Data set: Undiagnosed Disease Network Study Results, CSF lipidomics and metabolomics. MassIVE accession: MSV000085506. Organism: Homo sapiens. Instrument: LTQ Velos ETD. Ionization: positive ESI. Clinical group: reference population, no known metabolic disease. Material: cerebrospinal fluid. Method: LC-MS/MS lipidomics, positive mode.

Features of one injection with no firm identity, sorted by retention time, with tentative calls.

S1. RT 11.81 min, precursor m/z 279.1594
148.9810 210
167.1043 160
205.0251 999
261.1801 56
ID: The ion is C16H23O4+. This scan alone may not settle the call. Some main peaks are unassigned, so the spectrum may be mixed.

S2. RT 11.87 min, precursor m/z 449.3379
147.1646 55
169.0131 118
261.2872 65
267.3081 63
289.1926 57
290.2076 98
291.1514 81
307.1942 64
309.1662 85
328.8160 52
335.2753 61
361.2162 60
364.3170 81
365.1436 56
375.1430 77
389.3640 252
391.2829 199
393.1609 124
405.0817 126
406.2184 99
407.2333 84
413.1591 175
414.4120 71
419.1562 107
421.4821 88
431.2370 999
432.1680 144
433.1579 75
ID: The ion is C26H45N2O4+. This scan alone may not settle the call.

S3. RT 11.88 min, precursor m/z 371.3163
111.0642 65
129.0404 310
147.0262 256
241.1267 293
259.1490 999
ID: The ion is C22H43O4+. This scan alone may not settle the call. Some main peaks are unassigned, so the spectrum may be mixed.

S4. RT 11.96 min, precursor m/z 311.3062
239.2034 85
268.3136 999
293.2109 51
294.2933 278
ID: The ion is C19H39N2O+. This scan alone may not settle the call. Some main peaks are unassigned, so the spectrum may be mixed.

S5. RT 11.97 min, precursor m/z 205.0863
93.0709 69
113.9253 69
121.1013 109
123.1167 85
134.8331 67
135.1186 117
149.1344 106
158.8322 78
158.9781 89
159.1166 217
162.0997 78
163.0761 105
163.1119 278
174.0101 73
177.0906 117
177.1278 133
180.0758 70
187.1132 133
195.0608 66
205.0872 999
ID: The ion is C12H13O3+. This scan alone may not settle the call.

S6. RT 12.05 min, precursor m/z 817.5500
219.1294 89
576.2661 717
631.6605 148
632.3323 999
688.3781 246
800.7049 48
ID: Best ion formula, uncertain: C48H73N4O7+. This scan alone may not settle the call.

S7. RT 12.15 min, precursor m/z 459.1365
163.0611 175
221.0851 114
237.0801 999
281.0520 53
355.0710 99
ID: Tentative formulas, best first: C17H23N4O11+, score 0.18.

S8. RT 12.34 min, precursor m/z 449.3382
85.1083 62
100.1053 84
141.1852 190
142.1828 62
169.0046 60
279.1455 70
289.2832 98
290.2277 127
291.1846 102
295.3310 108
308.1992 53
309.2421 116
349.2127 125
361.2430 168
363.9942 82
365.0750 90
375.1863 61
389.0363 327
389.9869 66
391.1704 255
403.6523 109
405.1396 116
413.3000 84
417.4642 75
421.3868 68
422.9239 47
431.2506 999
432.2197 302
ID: Best ion formula, uncertain: C26H45N2O4+. This scan alone may not settle the call. Some main peaks are unassigned, so the spectrum may be mixed.

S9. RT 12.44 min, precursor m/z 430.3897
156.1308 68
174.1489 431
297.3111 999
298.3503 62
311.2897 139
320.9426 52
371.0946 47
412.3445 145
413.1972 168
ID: Best ion formula, uncertain: C25H52NO4+.

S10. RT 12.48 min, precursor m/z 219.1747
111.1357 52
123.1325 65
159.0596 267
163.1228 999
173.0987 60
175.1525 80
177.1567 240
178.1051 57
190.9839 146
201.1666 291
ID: Best ion formula, uncertain: C15H23O+. This scan alone may not settle the call.

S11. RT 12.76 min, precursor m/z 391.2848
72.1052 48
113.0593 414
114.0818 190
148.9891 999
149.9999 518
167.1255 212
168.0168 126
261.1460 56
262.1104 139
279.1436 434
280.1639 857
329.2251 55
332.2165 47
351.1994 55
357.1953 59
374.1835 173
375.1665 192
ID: Best ion formula, uncertain: C24H39O4+. This scan alone may not settle the call. Some main peaks are unassigned, so the spectrum may be mixed.

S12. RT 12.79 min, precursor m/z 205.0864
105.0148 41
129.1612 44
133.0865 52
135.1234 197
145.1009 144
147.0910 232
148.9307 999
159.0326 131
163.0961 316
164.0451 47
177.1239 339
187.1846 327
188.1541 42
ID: Best ion formula, uncertain: C12H13O3+. This scan alone may not settle the call. Some main peaks are unassigned, so the spectrum may be mixed.

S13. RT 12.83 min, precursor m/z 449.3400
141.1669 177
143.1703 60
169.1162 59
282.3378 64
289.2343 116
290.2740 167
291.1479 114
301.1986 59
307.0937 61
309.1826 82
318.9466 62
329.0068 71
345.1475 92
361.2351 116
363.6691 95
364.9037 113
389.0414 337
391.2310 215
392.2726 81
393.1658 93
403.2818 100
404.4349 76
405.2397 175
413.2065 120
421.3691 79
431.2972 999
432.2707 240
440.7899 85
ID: Best ion formula, uncertain: C26H45N2O4+. This scan alone may not settle the call. Some main peaks are unassigned, so the spectrum may be mixed.

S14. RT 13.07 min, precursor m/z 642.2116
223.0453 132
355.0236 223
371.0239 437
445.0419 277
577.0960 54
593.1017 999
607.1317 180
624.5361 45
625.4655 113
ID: Reads as siloxane background ion. This scan alone may not settle the call.

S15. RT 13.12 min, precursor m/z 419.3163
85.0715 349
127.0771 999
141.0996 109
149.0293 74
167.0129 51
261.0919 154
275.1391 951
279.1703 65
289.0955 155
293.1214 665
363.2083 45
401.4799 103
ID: Best ion formula, uncertain: C26H43O4+. Some main peaks are unassigned, so the spectrum may be mixed.

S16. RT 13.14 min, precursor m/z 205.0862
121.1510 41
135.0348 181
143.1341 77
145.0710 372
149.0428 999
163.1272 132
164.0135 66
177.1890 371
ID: Best ion formula, uncertain: C12H13O3+. This scan alone may not settle the call. Some main peaks are unassigned, so the spectrum may be mixed.

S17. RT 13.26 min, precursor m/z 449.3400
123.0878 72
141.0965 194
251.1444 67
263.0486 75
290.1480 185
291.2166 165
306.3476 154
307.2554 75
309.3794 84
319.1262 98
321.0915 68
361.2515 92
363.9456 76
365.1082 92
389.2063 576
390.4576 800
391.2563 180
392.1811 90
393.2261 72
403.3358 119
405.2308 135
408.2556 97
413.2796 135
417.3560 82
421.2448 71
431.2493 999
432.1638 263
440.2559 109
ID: Best ion formula, uncertain: C26H45N2O4+. This scan alone may not settle the call. Some main peaks are unassigned, so the spectrum may be mixed.

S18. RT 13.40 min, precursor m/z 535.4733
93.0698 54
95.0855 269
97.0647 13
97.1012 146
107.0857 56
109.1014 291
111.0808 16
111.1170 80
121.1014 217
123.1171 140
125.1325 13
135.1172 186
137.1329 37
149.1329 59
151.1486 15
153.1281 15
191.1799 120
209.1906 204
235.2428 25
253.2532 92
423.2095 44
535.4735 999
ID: Best ion formula, uncertain: C34H63O4+.
Peak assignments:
- 93.0698 C7H9+
- 95.0855 C7H11+
- 97.0647 C6H9O+
- 97.1012 C7H13+
- 107.0857 C8H11+
- 109.1014 C8H13+
- 111.0808 C7H11O+
- 111.1170 C8H15+
- 121.1014 C9H13+
- 123.1171 C9H15+
- 125.1325 C9H17+
- 135.1172 C10H15+
- 137.1329 C10H17+
- 149.1329 C11H17+
- 151.1486 C11H19+
- 153.1281 C10H17O+
- 191.1799 C14H23+
- 209.1906 C14H25O+
- 235.2428 C17H31+
- 253.2532 C17H33O+
- 535.4735 C34H63O4+ (precursor)

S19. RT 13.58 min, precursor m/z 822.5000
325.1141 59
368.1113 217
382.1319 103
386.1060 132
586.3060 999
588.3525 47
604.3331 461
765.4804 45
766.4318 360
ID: Best ion formula, uncertain: C48H69N3NaO7+. This scan alone may not settle the call.
Peak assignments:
- 604.3331 C33H47N3NaO6+
